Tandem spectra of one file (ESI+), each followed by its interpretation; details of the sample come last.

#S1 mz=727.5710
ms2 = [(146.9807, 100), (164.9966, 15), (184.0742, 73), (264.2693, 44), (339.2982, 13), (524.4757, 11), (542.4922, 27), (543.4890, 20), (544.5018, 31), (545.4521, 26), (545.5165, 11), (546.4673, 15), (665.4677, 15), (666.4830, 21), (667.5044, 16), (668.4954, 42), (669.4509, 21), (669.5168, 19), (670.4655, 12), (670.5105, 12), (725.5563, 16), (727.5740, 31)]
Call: Neutral losses: C3H9N to 668.4954. It comes off at 735 s.

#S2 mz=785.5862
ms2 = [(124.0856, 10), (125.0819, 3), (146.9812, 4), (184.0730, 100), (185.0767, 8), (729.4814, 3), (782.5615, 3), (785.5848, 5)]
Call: A weak lead: PC 36:3, C44H82NO8P, [M+H]+. What was isolated is the M+1 isotope of that ion. It comes off at 783 s.

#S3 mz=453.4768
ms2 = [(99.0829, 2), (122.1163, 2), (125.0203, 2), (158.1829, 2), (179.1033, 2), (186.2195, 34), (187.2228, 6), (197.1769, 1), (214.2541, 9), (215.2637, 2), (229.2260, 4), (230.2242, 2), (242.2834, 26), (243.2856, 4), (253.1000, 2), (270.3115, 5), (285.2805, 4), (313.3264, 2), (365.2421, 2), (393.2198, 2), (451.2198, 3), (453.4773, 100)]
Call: Ion formula probably C29H61N2O+. A better scan would help confirm this. It comes off at 753 s.
Peak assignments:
- m/z 186.2195 C12H28N+
- m/z 229.2260 C13H29N2O+
- m/z 242.2834 C16H36N+
- m/z 453.4773 C29H61N2O+ precursor

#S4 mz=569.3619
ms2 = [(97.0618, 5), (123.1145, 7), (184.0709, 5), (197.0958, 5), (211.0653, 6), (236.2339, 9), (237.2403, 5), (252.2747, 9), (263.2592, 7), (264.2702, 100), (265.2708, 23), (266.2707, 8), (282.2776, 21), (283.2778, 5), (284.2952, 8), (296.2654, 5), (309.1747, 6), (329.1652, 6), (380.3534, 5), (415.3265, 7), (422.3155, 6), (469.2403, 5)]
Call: Ion formula probably C30H58KO5S+. Another ion of the same compound would help confirm this. Some main peaks are unassigned, so the spectrum may be mixed. It comes off at 657 s.

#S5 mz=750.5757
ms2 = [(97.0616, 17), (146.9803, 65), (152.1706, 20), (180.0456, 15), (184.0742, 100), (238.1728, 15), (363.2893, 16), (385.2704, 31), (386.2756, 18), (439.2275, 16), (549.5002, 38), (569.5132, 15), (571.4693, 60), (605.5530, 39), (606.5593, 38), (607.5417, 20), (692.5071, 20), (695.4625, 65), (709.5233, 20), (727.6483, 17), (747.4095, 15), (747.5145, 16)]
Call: A weak lead: PC O-36:4, C44H82NO7P, [M+H-H2O]+. It comes off at 736 s.

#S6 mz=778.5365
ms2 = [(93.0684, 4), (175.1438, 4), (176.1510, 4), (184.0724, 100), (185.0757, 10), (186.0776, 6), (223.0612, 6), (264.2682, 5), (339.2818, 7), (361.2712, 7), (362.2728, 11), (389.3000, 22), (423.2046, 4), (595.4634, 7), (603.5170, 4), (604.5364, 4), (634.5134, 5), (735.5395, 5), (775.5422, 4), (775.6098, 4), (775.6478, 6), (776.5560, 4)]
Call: C44H77NO8P+; most likely C44H76NO8P as [M+H]+. No structure assigned. Likely class: Glycerophospholipids. It comes off at 623 s.
Peak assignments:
- m/z 264.2682 C18H34N+
- m/z 361.2712 C23H37O3+
- m/z 389.3000 C25H41O3+

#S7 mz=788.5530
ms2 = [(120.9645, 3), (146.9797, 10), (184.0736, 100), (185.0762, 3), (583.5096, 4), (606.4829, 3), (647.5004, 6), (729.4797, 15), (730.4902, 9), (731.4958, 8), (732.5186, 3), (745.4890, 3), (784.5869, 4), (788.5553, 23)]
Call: Ion formula probably C44H80NNaO7P+. Likely class: Glycerophospholipids. It comes off at 725 s.
Peak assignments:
- m/z 729.4797 C41H71NaO7P+ (loss of C3H9N)
- m/z 731.4958 C41H73NaO7P+ (loss of C3H7N)
- m/z 788.5553 C44H80NNaO7P+ precursor

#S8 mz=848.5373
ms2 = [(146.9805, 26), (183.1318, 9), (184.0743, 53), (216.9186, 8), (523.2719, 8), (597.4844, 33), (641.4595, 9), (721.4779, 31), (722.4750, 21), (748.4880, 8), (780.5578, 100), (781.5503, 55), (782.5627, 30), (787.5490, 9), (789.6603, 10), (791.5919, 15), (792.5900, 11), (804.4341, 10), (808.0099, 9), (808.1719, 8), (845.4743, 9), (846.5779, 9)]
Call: Ion formula probably C45H80NNaO10P+. Another ion of the same compound would help confirm this. It comes off at 795 s.

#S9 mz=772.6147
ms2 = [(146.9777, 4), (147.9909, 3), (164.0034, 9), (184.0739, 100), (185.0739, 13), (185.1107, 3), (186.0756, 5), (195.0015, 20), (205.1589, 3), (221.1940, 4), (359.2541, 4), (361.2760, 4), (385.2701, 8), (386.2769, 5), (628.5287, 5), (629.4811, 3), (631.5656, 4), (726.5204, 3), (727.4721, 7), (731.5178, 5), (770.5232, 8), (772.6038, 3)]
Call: A weak lead: PC O-36:2, C44H86NO7P, [M+H]+. It comes off at 652 s.
Peak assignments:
- m/z 386.2769 C21H41NO3P+

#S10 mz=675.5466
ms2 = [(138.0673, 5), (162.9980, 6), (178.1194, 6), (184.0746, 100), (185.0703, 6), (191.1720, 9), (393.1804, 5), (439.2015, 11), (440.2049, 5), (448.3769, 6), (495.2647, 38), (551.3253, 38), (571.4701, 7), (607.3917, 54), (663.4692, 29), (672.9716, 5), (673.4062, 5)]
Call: C37H76N2O6P+; most likely C37H75N2O6P as [M+H]+. No structure assigned. Some main peaks are unassigned, so the spectrum may be mixed. It comes off at 785 s.

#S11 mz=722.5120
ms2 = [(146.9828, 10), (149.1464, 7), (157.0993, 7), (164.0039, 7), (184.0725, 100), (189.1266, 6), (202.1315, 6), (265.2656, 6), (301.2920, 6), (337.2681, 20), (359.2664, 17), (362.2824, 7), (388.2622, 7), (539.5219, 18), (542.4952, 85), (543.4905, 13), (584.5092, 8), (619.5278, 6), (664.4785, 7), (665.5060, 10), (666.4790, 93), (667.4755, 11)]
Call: Ion formula probably C41H73NO7P+. It comes off at 631 s.
Peak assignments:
- m/z 146.9828 C4H4O4P+
- m/z 157.0993 C12H13+
- m/z 189.1266 C13H17O+
- m/z 359.2664 C20H40O3P+
- m/z 362.2824 C26H36N+
- m/z 388.2622 C27H34NO+
- m/z 543.4905 C40H63+
- m/z 665.5060 C39H72NO5P+•
- m/z 666.4790 C38H69NO6P+ (loss of C3H4O)

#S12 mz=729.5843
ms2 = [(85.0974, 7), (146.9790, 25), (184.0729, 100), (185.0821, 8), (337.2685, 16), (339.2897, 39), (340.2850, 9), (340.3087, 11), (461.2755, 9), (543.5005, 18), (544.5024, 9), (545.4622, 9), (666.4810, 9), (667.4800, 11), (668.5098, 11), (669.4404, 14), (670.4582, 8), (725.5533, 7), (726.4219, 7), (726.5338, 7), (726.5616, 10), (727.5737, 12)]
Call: Probably SM 36:2;O2, C41H81N2O6P, as [M+H]+. A better scan would help confirm this. It comes off at 663 s.
Peak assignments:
- m/z 461.2755 C22H42N2O6P+
- m/z 668.5098 C39H73O6P+•

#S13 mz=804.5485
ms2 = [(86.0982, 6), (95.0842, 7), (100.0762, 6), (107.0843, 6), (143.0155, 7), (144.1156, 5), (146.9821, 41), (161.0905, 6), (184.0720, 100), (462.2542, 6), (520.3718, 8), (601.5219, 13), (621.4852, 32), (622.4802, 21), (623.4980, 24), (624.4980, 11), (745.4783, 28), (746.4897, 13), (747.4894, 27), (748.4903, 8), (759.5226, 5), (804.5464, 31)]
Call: C46H79NO8P+; most likely C46H78NO8P as [M+H]+. No structure assigned. Likely class: Glycerophospholipids. It comes off at 718 s.
Peak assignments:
- m/z 95.0842 C7H11+
- m/z 107.0843 C8H11+
- m/z 621.4852 C41H65O4+
- m/z 745.4783 C43H70O8P+ (loss of C3H9N)
- m/z 747.4894 C43H72O8P+ (loss of C3H7N)
- m/z 759.5226 C45H76O7P+ (loss of CH3NO)
- m/z 804.5464 C46H79NO8P+ precursor

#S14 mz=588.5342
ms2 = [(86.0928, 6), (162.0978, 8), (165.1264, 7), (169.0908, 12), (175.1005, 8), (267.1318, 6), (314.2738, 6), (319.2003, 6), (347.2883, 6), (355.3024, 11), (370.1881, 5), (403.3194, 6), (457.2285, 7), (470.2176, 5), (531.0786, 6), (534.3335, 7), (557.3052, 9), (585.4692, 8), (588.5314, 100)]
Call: Ion formula probably C36H71NNaO3+. Another ion of the same compound would help confirm this. It comes off at 663 s.

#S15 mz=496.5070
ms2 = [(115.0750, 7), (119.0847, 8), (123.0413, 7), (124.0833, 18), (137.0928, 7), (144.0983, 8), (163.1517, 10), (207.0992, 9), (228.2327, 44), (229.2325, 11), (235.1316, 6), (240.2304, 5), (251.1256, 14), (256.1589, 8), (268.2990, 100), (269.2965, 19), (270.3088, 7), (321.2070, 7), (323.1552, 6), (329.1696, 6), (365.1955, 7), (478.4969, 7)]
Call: Ion formula probably C32H66NO2+. It comes off at 768 s.

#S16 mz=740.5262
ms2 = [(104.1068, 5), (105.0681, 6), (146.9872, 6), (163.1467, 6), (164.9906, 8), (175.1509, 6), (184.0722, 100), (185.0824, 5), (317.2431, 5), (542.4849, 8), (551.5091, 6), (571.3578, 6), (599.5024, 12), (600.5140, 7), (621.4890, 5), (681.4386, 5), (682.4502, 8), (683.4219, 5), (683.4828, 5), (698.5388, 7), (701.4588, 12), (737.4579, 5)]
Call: Neutral losses: C2H8NO4P to 599.5024. Low-mass fragments fit 163.1467 C12H19+. It comes off at 618 s.

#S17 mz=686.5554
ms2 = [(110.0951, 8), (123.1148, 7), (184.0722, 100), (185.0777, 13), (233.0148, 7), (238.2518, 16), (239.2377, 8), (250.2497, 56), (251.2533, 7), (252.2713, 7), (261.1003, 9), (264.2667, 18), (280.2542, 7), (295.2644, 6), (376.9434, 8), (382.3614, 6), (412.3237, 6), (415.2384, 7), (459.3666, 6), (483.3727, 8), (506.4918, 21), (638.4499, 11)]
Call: Neutral losses: C6H12O6 to 506.4918. Low-mass fragments fit 110.0951 C7H12N+. It comes off at 635 s.

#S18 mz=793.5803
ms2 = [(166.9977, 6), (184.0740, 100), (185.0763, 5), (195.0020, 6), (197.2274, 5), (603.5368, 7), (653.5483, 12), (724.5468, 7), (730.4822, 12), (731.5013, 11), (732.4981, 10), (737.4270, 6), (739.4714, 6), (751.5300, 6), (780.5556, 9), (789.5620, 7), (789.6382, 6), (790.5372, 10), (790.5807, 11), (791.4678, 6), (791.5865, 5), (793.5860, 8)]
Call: Ion formula probably C45H82N2O7P+. Another ion of the same compound would help confirm this. It comes off at 741 s.
Peak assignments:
- m/z 751.5300 C42H76N2O7P+ (loss of C3H6)
- m/z 793.5860 C45H82N2O7P+ precursor

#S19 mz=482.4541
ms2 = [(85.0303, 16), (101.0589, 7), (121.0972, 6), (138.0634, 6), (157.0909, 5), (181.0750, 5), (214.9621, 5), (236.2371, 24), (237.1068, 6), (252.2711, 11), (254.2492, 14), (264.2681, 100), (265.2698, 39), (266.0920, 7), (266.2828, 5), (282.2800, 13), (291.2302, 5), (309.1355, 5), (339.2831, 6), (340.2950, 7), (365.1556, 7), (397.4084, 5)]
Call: Ion formula probably C30H60NO3+. A better scan would help confirm this. It comes off at 628 s.
Peak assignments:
- m/z 101.0589 C5H9O2+
- m/z 236.2371 C16H30N+
- m/z 264.2681 C18H34N+
- m/z 266.2828 C18H36N+

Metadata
Source: Homo sapiens
MS platform: maXis
Preparation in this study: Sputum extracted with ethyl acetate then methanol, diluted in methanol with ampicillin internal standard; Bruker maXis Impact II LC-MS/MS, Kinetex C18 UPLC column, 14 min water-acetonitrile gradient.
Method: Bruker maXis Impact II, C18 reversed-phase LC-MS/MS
Material: sputum
Clinical group: cystic fibrosis
Extract: ethyl acetate and methanol
Project: Longitudinal CF Sputum Samples
